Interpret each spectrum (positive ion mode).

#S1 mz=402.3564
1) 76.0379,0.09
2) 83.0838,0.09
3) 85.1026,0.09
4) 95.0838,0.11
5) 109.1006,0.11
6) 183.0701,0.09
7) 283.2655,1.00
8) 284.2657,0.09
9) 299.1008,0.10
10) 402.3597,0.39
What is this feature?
Tentative composition C23H48NO4+. This scan alone may not settle the call. RT = 315 s

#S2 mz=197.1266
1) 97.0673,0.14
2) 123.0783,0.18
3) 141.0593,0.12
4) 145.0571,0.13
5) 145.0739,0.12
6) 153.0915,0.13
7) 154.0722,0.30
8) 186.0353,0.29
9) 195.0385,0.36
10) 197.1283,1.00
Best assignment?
Unknown. RT = 318 s

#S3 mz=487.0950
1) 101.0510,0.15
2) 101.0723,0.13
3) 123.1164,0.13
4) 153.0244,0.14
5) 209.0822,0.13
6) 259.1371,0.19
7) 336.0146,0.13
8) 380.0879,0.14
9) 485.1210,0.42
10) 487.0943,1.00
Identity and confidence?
By mass alone: 123.1164 C9H15+. RT = 314 s

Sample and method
Organism: Eggerthella lenta
Mass spectrometer: maXis
Preparation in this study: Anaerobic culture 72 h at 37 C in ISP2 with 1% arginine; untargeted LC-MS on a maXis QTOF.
Setting: anaerobic, 37 C
Medium: ISP2 with 1% arginine
Method: maXis
Strain: 1160AFAAUCSF
Time: 72 h
Data set: UCSF E lenta cultures of 30 isolates
Tags: culture
